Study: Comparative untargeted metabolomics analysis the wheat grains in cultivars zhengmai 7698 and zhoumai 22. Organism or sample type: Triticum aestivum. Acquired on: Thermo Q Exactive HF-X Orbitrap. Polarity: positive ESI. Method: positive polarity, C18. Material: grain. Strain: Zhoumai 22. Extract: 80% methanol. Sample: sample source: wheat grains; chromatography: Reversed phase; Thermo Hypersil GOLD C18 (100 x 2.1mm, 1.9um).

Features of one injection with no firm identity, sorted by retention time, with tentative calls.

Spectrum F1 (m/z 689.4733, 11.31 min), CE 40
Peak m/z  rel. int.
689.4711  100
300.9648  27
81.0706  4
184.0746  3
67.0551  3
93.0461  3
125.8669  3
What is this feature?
Fragments with one fitting formula: 81.0706 C6H9+, 67.0551 C5H7+. Formula: undetermined. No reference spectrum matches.

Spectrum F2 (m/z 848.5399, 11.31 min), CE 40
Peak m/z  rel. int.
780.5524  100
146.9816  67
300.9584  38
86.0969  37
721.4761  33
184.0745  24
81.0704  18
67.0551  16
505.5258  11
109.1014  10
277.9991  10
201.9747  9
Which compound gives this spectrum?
Fragments with one fitting formula: 109.1014 C8H13+, 86.0969 C5H12N+, 81.0704 C6H9+, 67.0551 C5H7+. Formula: undetermined. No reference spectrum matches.

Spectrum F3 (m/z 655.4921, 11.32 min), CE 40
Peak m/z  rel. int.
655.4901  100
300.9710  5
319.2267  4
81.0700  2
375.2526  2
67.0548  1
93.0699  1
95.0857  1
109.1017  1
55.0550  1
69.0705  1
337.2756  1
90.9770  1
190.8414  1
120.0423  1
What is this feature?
Tentative composition C39H68NaO6+. (p = 0.83) The spectrum may be mixed.
Peak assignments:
  655.4901: C39H68NaO6+ (precursor)
  337.2756: C21H37O3+
  109.1017: C8H13+
  95.0857: C7H11+
  93.0699: C7H9+
  81.0700: C6H9+
  69.0705: C5H9+
  67.0548: C5H7+
  55.0550: C4H7+

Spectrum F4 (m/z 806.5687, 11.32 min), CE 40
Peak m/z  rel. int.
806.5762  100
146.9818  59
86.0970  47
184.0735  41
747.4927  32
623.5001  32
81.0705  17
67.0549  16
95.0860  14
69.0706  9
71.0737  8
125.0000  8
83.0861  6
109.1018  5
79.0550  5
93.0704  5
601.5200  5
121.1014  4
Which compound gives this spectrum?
Fragments with one fitting formula: 121.1014 C9H13+, 109.1018 C8H13+, 95.0860 C7H11+, 93.0704 C7H9+, 86.0970 C5H12N+, 83.0861 C6H11+, 81.0705 C6H9+, 79.0550 C6H7+, 69.0706 C5H9+, 67.0549 C5H7+. Formula: undetermined. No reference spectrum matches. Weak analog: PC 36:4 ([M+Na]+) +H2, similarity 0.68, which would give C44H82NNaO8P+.

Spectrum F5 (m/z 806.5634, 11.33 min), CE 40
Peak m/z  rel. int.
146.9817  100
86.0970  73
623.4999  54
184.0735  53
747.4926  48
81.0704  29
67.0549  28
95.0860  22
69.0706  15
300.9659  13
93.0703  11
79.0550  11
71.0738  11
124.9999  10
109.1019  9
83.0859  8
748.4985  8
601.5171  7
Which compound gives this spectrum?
Ion C44H82NNaO8P+, likely [M+Na]+ of C44H82NO8P; structure open. (p = 0.82).
Peak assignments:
  747.4926: C41H73NaO8P+ (loss of C3H9N)
  601.5171: C37H70NaO4+
  146.9817: C2H5NaO4P+
  109.1019: C8H13+
  95.0860: C7H11+
  93.0703: C7H9+
  86.0970: C5H12N+
  83.0859: C6H11+
  81.0704: C6H9+
  79.0550: C6H7+
  69.0706: C5H9+
  67.0549: C5H7+

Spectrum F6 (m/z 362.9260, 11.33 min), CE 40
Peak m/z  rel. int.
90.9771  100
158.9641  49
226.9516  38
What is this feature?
Reads as inorganic or metal-containing ion. (p = 0.80)

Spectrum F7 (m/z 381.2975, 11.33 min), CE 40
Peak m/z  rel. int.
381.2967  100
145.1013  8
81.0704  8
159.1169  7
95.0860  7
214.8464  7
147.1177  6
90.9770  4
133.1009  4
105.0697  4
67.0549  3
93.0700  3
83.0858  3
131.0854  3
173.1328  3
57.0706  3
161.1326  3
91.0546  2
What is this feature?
Fragments with one fitting formula: 173.1328 C13H17+, 161.1326 C12H17+, 159.1169 C12H15+, 147.1177 C11H15+, 145.1013 C11H13+, 133.1009 C10H13+, 131.0854 C10H11+, 105.0697 C8H9+, 95.0860 C7H11+, 93.0700 C7H9+, 91.0546 C7H7+, 83.0858 C6H11+, 81.0704 C6H9+, 67.0549 C5H7+, 57.0706 C4H9+. Candidate ion formulas, none certain: C21H42NaO4+ 0.08. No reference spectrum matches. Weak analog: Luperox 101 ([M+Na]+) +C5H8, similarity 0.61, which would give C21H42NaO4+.

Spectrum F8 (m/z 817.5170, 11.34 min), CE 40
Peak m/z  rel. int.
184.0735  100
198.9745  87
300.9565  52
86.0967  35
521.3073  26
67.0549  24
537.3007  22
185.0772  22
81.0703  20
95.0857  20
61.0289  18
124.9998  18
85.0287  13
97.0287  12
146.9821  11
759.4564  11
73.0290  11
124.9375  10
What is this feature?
Fragments with one fitting formula: 97.0287 C5H5O2+, 95.0857 C7H11+, 86.0967 C5H12N+, 85.0287 C4H5O2+, 81.0703 C6H9+, 73.0290 C3H5O2+, 67.0549 C5H7+, 61.0289 C2H5O2+. Formula: undetermined. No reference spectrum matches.

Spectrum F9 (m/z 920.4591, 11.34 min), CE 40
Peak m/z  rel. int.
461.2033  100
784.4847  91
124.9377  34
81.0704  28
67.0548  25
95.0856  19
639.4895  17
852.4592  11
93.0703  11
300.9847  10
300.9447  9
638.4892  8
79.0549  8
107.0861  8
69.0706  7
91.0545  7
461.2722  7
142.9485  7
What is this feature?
Fragments with one fitting formula: 107.0861 C8H11+, 95.0856 C7H11+, 93.0703 C7H9+, 91.0545 C7H7+, 81.0704 C6H9+, 79.0549 C6H7+, 69.0706 C5H9+, 67.0548 C5H7+. Formula: undetermined. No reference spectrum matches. The spectrum may be mixed.

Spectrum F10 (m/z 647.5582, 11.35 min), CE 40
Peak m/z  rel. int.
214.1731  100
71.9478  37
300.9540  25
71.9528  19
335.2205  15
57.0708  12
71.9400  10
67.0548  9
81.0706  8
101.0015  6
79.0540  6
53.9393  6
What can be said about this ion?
Fragments with one fitting formula: 81.0706 C6H9+, 79.0540 C6H7+, 67.0548 C5H7+. Formula: undetermined. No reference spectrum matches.

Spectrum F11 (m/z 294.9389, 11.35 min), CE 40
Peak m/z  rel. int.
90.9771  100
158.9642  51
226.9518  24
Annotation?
Reads as inorganic or metal-containing ion. (p = 0.80)

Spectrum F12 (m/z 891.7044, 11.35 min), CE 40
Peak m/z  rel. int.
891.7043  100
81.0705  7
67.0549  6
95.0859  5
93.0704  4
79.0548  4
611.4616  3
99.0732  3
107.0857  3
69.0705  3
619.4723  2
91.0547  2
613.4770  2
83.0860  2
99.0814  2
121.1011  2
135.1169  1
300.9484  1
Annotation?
Ion C55H96NaO7+, likely [M+Na]+ of C55H96O7; structure open. (p = 0.77).
Peak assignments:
  891.7043: C55H96NaO7+ (precursor)
  619.4723: C39H64NaO4+
  135.1169: C10H15+
  121.1011: C9H13+
  107.0857: C8H11+
  99.0814: C6H11O+
  95.0859: C7H11+
  93.0704: C7H9+
  91.0547: C7H7+
  83.0860: C6H11+
  81.0705: C6H9+
  79.0548: C6H7+
  69.0705: C5H9+
  67.0549: C5H7+

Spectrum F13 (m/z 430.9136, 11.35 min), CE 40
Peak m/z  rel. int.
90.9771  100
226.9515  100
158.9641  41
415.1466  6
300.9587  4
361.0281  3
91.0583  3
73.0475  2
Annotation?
Reads as inorganic or metal-containing ion. (p = 0.80)

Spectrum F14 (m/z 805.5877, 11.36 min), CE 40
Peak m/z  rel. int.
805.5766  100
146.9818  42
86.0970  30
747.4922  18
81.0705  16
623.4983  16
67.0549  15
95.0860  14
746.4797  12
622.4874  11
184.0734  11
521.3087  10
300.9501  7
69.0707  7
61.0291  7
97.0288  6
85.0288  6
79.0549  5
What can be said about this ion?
Fragments with one fitting formula: 97.0288 C5H5O2+, 95.0860 C7H11+, 86.0970 C5H12N+, 85.0288 C4H5O2+, 81.0705 C6H9+, 79.0549 C6H7+, 69.0707 C5H9+, 67.0549 C5H7+, 61.0291 C2H5O2+. Formula: undetermined. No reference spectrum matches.

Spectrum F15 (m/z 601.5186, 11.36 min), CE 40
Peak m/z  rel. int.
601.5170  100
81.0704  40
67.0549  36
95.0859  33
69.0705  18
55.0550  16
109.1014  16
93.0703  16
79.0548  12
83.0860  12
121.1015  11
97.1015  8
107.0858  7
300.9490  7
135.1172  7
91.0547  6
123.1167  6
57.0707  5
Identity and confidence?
Candidate ion formulas, none certain: C39H69O4+ 0.86. The first would be C39H68O4 as [M+H]+. Under C39H69O4+: fragment formulas: 135.1172 C10H15+, 123.1167 C9H15+, 121.1015 C9H13+, 109.1014 C8H13+, 107.0858 C8H11+, 97.1015 C7H13+, 95.0859 C7H11+, 93.0703 C7H9+, 91.0547 C7H7+, 83.0860 C6H11+, 81.0704 C6H9+, 79.0548 C6H7+, 69.0705 C5H9+, 67.0549 C5H7+, 57.0707 C4H9+, 55.0550 C4H7+. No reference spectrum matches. The spectrum may be mixed.
